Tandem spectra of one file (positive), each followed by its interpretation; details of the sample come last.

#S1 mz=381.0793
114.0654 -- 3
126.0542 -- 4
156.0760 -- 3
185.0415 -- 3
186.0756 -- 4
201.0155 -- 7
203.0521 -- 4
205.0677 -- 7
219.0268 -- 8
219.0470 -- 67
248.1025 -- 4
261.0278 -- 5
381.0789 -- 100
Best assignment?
Neutral losses: C6H10O5 to 219.0268, C6H12O6 to 201.0155. CE 25.

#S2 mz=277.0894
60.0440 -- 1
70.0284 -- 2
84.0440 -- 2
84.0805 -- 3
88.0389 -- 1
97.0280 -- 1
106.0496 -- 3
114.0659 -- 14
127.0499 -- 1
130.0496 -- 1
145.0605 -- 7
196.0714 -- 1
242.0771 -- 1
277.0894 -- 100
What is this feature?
By mass alone: 130.0496 C5H8NO3+, 114.0659 C4H8N3O+, 106.0496 C3H8NO3+, 84.0805 C5H10N+, 70.0284 C3H4NO+. CE 30.

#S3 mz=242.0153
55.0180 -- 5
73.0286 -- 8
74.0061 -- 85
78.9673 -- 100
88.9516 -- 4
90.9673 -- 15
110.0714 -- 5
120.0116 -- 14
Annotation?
[M+H]+ of C6H11NO5S2; a weak lead is 3-Mercaptolactate-cysteine disulfide, NC(CSSCC(O)C(=O)O)C(=O)O or something close to it. Class: Carboxylic acids and derivatives. CE 60.
Possible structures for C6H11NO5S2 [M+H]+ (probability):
  41% 3-Mercaptolactate-cysteine disulfide, NC(CSSCC(O)C(=O)O)C(=O)O
  59% none of these

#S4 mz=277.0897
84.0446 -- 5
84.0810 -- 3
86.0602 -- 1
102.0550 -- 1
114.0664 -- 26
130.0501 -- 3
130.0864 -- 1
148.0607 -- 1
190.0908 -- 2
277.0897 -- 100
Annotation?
The ion is C9H18NaO8+. This scan alone may not settle the call. CE 30.

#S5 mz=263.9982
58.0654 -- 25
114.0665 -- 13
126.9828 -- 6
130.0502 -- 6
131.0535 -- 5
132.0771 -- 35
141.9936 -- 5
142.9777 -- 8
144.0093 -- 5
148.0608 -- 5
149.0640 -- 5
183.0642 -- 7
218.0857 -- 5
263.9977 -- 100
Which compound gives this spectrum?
Ion C6H11NNaO5S2+, likely [M+Na]+ of C6H11NO5S2; structure open. Class: Carboxylic acids and derivatives. Another ion of the same compound would help confirm this. CE 20.

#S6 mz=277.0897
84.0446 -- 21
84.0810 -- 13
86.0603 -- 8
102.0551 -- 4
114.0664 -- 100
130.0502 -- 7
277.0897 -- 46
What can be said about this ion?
By mass alone: 130.0502 C5H8NO3+, 114.0664 C4H8N3O+, 86.0603 C4H8NO+, 84.0810 C5H10N+, 84.0446 C4H6NO+. CE 40.

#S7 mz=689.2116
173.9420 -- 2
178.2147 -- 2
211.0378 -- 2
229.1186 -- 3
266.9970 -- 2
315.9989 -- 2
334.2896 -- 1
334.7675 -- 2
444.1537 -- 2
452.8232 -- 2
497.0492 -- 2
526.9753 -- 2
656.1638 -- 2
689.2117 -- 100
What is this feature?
Best ion formula, uncertain: C24H42NaO21+. This scan alone may not settle the call. CE 10.

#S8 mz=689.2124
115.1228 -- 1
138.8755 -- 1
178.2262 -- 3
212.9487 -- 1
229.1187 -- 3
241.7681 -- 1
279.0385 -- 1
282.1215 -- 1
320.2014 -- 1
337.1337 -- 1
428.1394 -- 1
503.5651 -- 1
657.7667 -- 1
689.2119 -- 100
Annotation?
Best ion formula, uncertain: C24H42NaO21+. This scan alone may not settle the call. CE 10.

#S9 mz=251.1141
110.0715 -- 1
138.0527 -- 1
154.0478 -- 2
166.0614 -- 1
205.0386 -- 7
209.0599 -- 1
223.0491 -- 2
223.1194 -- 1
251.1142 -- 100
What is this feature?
The ion is C11H15N4O3+. This scan alone may not settle the call. CE 15.

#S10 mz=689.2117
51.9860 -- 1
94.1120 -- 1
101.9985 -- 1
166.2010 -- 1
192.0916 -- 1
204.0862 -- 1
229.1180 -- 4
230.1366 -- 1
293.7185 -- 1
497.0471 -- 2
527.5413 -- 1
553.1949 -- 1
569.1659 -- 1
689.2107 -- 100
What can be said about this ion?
Best ion formula, uncertain: C24H42NaO21+. This scan alone may not settle the call. CE 15.

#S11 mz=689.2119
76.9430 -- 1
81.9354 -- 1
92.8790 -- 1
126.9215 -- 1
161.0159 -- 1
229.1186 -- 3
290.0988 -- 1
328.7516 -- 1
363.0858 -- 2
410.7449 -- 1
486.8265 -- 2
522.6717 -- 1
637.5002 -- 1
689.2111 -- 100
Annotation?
Ion C24H42NaO21+, likely [M+Na]+ of C24H42O21; structure open. CE 15.

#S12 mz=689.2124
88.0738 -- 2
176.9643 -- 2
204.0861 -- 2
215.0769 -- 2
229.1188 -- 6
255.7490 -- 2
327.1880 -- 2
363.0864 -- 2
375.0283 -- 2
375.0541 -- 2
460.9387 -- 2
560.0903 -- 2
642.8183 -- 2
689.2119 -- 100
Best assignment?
Best ion formula, uncertain: C24H42NaO21+. This scan alone may not settle the call. CE 15.

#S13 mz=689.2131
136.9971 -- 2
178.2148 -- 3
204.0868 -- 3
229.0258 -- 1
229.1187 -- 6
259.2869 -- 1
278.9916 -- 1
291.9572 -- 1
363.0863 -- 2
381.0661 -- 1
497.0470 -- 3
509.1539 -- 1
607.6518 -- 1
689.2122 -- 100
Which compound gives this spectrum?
Best ion formula, uncertain: C24H42NaO21+. This scan alone may not settle the call. CE 15.

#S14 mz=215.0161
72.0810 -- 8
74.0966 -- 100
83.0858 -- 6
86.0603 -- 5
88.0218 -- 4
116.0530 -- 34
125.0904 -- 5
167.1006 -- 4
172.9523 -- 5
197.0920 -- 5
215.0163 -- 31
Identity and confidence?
Unassigned. CE 20.

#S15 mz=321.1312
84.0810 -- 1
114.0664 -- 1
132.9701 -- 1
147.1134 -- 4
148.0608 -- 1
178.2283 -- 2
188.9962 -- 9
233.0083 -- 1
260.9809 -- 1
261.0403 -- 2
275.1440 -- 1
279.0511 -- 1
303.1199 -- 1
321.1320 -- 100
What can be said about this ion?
Neutral losses: H2O to 303.1199. By mass alone: 148.0608 C5H10NO4+, 147.1134 C6H15N2O2+, 114.0664 C4H8N3O+, 84.0810 C5H10N+. CE 20.

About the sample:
Study organism: Homo sapiens
Dataset: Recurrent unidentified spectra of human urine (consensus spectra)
